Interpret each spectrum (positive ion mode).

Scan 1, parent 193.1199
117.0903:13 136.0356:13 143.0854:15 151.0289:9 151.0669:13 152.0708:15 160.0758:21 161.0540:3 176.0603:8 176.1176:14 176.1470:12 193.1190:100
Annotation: Composition C10H18NaO2+; not identified further. Another ion of the same compound would help confirm this. It comes off at 3.7 min.

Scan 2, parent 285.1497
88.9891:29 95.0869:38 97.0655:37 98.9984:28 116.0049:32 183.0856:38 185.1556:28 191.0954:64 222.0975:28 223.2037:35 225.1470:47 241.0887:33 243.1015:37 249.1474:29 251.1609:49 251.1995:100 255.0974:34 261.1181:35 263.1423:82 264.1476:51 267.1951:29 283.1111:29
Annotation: Mass differences fit H2S to 251.1609, C3H6 to 243.1015. By mass alone: 95.0869 C7H11+. It comes off at 3.6 min.

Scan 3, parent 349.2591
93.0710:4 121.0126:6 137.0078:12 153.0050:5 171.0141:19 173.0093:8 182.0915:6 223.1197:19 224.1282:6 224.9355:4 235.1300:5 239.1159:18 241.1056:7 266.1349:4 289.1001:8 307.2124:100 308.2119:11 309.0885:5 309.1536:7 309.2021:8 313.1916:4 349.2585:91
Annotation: Mass differences fit C3H6 to 307.2124. Formula candidates: C18H37O6+, score 0.41. It comes off at 3.6 min.

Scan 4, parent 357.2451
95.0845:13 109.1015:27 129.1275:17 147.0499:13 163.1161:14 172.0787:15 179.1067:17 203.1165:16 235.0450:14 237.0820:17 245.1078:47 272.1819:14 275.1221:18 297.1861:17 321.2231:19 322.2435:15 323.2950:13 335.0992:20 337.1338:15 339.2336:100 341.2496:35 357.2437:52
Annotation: Tentative composition C23H33O3+. Some main peaks are unassigned, so the spectrum may be mixed. It comes off at 3.9 min.

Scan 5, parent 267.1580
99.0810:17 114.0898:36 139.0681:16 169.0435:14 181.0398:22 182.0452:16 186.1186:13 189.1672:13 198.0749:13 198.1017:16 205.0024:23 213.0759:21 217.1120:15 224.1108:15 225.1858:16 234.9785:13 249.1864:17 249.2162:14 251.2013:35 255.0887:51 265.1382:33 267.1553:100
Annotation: Tentative composition C13H24NaO4+. Another ion of the same compound would help confirm this. Some main peaks are unassigned, so the spectrum may be mixed. It comes off at 3.7 min.

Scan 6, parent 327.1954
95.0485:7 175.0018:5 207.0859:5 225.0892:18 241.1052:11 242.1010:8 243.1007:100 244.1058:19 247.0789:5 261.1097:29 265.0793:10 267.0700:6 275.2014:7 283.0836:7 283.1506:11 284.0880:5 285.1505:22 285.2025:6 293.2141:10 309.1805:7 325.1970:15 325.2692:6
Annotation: Tentative composition C21H27O3+. It comes off at 3.8 min.
Annotated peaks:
95.0485 C6H7O+
225.0892 C15H13O2+
243.1007 C15H15O3+ (C6H12 lost)
285.1505 C18H21O3+ (C3H6 lost)

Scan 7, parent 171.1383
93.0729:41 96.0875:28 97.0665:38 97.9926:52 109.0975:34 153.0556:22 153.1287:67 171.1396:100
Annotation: Composition C10H19O2+; not identified further. It comes off at 3.9 min.

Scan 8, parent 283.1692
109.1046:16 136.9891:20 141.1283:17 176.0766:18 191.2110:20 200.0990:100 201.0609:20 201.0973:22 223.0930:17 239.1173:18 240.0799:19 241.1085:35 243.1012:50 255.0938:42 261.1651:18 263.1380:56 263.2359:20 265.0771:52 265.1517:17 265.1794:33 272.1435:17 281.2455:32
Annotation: No confident match or formula. It comes off at 3.9 min.

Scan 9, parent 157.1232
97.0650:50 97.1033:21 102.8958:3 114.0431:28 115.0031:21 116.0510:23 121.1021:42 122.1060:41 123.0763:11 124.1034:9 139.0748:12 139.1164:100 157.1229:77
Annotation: C9H17O2+; most likely C9H16O2 as [M+H]+. No structure assigned. It comes off at 3.8 min.

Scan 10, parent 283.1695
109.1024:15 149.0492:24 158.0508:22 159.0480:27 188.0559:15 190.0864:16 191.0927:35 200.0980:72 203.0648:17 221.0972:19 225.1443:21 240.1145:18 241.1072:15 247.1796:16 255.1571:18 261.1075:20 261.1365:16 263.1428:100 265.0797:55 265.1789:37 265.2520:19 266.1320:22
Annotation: Tentative composition C19H23O2+. Some main peaks are unassigned, so the spectrum may be mixed. It comes off at 3.7 min.

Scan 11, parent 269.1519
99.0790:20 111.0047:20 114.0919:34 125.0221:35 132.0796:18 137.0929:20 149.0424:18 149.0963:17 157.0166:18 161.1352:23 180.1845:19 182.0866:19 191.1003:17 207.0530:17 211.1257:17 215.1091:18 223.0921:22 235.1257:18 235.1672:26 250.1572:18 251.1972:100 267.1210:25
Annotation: No confident match or formula. It comes off at 3.7 min.

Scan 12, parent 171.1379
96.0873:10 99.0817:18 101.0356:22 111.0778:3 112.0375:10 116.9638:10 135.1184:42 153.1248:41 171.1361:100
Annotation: Tentatively delta-Decalactone, CCCCCC1CCCC(=O)O1 or a related isomer (C10H18O2, [M+H]+). It comes off at 3.6 min.

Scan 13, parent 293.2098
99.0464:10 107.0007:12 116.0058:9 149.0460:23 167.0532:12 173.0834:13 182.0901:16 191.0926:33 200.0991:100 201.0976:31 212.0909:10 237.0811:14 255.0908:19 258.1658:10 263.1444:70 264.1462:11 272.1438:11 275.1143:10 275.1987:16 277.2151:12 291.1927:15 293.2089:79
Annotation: Mass differences fit H2O to 275.1987. It comes off at 3.6 min.

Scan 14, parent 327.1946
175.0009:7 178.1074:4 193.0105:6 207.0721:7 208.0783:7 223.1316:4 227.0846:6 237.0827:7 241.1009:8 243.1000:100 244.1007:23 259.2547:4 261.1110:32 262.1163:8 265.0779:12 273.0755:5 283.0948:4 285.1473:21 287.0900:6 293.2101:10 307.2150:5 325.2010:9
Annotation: Tentative composition C21H27O3+. It comes off at 3.8 min.
Annotated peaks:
223.1316 C13H19O3+
243.1000 C15H15O3+ (C6H12 lost)
285.1473 C18H21O3+ (C3H6 lost)

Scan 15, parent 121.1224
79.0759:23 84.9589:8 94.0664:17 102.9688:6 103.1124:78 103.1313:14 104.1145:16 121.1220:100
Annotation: Mass differences fit H2O to 103.1124, C3H6 to 79.0759. By mass alone: 103.1124 C6H15O+. It comes off at 3.6 min.

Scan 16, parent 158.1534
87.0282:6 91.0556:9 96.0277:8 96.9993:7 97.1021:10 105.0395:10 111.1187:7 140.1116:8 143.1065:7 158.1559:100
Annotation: Tentative composition C9H20NO+. A better scan would help confirm this. It comes off at 3.7 min.

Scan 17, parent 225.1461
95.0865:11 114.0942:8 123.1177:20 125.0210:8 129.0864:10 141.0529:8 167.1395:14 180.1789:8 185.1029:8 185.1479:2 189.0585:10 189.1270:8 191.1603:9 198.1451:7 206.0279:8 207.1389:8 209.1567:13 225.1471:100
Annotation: No annotation. It comes off at 3.9 min.

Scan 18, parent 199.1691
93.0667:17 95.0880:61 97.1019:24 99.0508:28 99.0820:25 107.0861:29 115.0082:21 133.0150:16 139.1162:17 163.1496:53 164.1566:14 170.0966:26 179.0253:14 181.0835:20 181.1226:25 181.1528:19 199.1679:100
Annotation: Composition C12H23O2+; not identified further. It comes off at 3.9 min.

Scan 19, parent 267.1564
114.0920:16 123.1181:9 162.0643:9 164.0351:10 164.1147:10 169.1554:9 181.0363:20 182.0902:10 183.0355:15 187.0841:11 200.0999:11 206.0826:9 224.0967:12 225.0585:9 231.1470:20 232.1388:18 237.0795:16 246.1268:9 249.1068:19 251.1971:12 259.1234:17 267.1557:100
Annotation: Tentative composition C13H24NaO4+. Another ion of the same compound would help confirm this. Some main peaks are unassigned, so the spectrum may be mixed. It comes off at 3.8 min.

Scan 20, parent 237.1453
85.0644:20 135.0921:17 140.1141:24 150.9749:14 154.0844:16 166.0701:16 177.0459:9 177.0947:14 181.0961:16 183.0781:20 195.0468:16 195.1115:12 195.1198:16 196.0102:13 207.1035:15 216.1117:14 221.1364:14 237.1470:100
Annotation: Tentative composition C12H22NaO3+. Another ion of the same compound would help confirm this. It comes off at 3.7 min.

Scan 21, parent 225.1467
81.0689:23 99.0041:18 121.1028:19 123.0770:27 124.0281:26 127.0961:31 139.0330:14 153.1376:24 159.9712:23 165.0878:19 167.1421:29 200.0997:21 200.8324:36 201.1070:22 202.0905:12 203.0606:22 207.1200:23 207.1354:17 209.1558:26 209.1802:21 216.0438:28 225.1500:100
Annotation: Mass differences fit H2O to 207.1354. It comes off at 3.9 min.

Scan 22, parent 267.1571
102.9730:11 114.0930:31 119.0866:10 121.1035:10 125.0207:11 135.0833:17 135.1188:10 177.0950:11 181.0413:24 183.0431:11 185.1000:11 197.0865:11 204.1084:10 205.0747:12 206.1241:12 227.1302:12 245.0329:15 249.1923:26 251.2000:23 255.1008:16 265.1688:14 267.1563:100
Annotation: Tentative composition C13H24NaO4+. Another ion of the same compound would help confirm this. Some main peaks are unassigned, so the spectrum may be mixed. It comes off at 3.6 min.

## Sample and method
Instrument: maXis
Sample metadata: run type: blank; method: C18 reverse phase, ESI positive, maXis
Title: Shiseido skin samples
Repository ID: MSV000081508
